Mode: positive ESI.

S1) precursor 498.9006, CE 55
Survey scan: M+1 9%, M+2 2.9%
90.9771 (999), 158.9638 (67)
Probably not a sample metabolite as such: salt cluster ion, C7H3O10F6Na6+. Retention time: 43 s.

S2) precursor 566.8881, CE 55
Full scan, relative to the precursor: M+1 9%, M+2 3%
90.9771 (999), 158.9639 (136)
Probably not a sample metabolite as such: salt cluster ion, C8H8O16Na9+. Retention time: 43 s.

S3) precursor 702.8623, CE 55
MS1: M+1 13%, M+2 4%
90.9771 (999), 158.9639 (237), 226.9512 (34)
Probably not a sample metabolite as such: salt cluster ion, C10H10O20Na11+. Retention time: 44 s.

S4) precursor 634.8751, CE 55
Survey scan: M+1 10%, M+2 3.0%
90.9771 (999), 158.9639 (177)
Probably not a sample metabolite as such: salt cluster ion, C9H9O18Na10+. Retention time: 44 s.

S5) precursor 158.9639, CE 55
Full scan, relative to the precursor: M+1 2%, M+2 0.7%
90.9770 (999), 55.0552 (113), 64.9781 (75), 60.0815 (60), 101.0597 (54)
Reads as inorganic or metal-containing ion. Retention time: 50 s.

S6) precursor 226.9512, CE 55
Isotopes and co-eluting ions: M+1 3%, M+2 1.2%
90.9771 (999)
Reads as inorganic or metal-containing ion. Retention time: 51 s.

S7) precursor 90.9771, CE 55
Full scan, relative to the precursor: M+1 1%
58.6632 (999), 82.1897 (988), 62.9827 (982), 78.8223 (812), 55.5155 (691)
Reads as inorganic or metal-containing ion. A better scan would help confirm this. Retention time: 51 s.

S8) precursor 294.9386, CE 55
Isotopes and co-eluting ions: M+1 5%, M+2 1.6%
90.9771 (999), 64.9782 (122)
Probably not a sample metabolite as such: salt cluster ion, C4O4F6Na3+. Retention time: 52 s.

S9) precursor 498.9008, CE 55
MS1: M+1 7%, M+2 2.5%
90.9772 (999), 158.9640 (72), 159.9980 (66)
Probably not a sample metabolite as such: salt cluster ion, C7H3O10F6Na6+. A better scan would help confirm this. Retention time: 53 s.

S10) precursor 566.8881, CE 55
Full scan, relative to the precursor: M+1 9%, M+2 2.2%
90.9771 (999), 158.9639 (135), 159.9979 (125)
Probably not a sample metabolite as such: salt cluster ion, C8O8F12Na5+. Retention time: 53 s.

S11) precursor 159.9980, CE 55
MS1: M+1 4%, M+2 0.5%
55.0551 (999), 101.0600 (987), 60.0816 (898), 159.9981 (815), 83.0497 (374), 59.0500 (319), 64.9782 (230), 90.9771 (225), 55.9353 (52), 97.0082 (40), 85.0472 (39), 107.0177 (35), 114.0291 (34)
Reads as inorganic or metal-containing ion. A better scan would help confirm this. Retention time: 53 s.

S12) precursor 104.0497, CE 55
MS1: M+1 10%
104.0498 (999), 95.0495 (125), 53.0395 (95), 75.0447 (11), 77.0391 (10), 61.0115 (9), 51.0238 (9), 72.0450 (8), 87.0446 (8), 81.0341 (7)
Composition C7H6N+; not identified further. Retention time: 58 s.

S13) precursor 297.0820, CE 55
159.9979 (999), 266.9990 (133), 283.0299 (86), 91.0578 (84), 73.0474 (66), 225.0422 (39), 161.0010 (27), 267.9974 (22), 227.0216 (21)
Reads as siloxane background ion. A better scan would help confirm this. The spectrum may be mixed. Retention time: 59 s.

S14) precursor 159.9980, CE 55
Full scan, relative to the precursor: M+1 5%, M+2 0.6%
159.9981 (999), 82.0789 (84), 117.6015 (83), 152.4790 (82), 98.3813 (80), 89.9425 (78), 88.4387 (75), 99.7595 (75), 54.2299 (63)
Reads as inorganic or metal-containing ion. A better scan would help confirm this. Retention time: 63 s.

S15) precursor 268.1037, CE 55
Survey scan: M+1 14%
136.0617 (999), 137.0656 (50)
Likely Adenosine, Nc1ncnc2c1ncn2C1OC(CO)C(O)C1O (C10H13N5O4, [M+H]+). Retention time: 65 s.
Fragment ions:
  136.0617 = C5H6N5+ protonated adenine
Structure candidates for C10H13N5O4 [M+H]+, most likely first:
  Adenosine, Nc1ncnc2c1ncn2C1OC(CO)C(O)C1O 75%
  none of these 25%

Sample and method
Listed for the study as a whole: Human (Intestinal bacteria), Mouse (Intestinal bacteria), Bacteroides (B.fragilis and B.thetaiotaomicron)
MS platform: Thermo Q-Exactive HF
Method: Fmoc-derivatization-LC-HRMS
Material: microbial cells
Time: 24 h
Treatment: 13C-labelled inulin tracer
Sample: sample source: Human feces
Data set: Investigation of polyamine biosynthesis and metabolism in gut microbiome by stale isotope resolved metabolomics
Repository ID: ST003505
